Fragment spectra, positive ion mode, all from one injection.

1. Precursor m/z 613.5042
613.5027 | 1000 [precursor]; 499.0082 | 42
225.0924 | 35; 133.0860 | 49
101.8489 | 23; 89.0599 | 141
87.0446 | 33 [C4H7O2+]; 62.0913 | 23
59.0497 | 66 [C3H7O+]; 57.0706 | 27 [C4H9+]
Result: C34H70NaO7+; most likely C34H70O7 as [M+Na]+. No structure assigned. Another ion of the same compound would help confirm this. Estimated probability 0.85. Observed at 6.4 min.

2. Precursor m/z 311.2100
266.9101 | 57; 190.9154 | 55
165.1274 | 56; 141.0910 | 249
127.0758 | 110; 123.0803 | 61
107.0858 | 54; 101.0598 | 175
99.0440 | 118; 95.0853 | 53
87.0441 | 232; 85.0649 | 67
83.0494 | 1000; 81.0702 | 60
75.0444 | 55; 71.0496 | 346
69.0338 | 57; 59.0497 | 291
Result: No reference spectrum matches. No confident formula. Low-mass fragments fit 107.0858 C8H11+, 95.0853 C7H11+, 87.0441 C4H7O2+, 81.0702 C6H9+, 75.0444 C3H7O2+, 71.0496 C4H7O+, 59.0497 C3H7O+. Observed at 8.1 min.

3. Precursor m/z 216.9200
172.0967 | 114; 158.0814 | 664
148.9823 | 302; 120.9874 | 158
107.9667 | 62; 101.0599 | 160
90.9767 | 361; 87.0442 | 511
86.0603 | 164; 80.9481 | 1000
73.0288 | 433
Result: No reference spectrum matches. No confident formula. Observed at 6.9 min.

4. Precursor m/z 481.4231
481.4234 | 1000 [precursor]; 177.1120 | 29
133.0860 | 117; 112.8620 | 25
90.9768 | 47; 89.0599 | 204
88.1016 | 25; 85.1012 | 38 [C6H13+]
71.0860 | 54 [C5H11+]; 57.0702 | 60 [C4H9+]
Result: C28H58NaO4+; most likely C28H58O4 as [M+Na]+. No structure assigned. Class: Organooxygen compounds. Estimated probability 0.90. Observed at 6.5 min.
Structure candidates for C28H58O4 [M+Na]+, most likely first: 2-[2-(2-docosoxyethoxy)ethoxy]ethanol, CCCCCCCCCCCCCCCCCCCCCCOCCOCCOCCO, p=44%; 1-[2-[2-(2-decoxyethoxy)ethoxy]ethoxy]dodecane, CCCCCCCCCCCCOCCOCCOCCOCCCCCCCCCC, p=4%; other, p=52%

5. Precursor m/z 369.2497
174.0360 | 69; 159.1017 | 80 [C8H15O3+]
141.0911 | 135 [C8H13O2+]; 129.0916 | 100 [C7H13O2+]
127.0757 | 315 [C7H11O2+]; 124.0873 | 69
101.0603 | 124 [C5H9O2+]; 90.9769 | 81
90.9140 | 64; 87.9906 | 66
87.0443 | 116 [C4H7O2+]; 83.0494 | 1000 [C5H7O+]
81.0704 | 121 [C6H9+]; 78.9706 | 59
71.0497 | 343 [C4H7O+]; 69.0341 | 93 [C4H5O+]
59.0496 | 321 [C3H7O+]; 57.0340 | 60 [C3H5O+]
Result: Tentative composition C17H37O8+. Estimated probability 0.58. Observed at 8.3 min.
Structure candidates for C17H36O8 [M+H]+, most likely first: OCCCOCC(COCCCO)(COCCCO)COCCCO, p=13%; pentaerythritol propoxylate (5/4 PO/OH), CC(O)COCC(COCC(C)O)(COCC(C)O)COCC(C)O, p=13%; other, p=74%

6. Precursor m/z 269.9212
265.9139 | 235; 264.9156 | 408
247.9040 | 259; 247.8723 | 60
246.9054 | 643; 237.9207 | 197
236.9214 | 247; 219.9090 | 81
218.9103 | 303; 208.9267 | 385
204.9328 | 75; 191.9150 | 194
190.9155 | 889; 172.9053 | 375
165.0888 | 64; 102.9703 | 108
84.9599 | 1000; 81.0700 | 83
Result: Likely inorganic or metal-containing ion. Estimated probability 0.80. Observed at 7.9 min.

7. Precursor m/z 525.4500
525.4492 | 1000 [precursor]; 490.5701 | 25
430.9041 | 28; 255.8713 | 27
207.1328 | 29; 133.0861 | 94
126.0105 | 21; 95.0854 | 25 [C7H11+]
90.9768 | 26; 89.0596 | 181
85.1015 | 32 [C6H13+]; 71.0859 | 38 [C5H11+]
57.0705 | 94 [C4H9+]
Result: Tentatively 2-[2-[2-(2-docosoxyethoxy)ethoxy]ethoxy]ethanol, CCCCCCCCCCCCCCCCCCCCCCOCCOCCOCCOCCO or a related isomer (C30H62O5, [M+Na]+). Another ion of the same compound would help confirm this. Estimated probability 0.52. Observed at 6.5 min.

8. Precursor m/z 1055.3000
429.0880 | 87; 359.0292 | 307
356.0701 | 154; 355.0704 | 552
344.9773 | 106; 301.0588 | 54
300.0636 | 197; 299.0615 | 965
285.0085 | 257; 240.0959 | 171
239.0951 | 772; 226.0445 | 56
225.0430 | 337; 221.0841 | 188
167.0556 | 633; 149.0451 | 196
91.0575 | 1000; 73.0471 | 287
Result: Likely siloxane background ion. Estimated probability 0.95. Observed at 7.6 min.

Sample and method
Source: Homo sapiens
Mass spectrometer: Q Exactive
Extract: ethanol-water (9:1)
Time: day 6
Method: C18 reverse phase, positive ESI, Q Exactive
Material: arm skin swab
Repository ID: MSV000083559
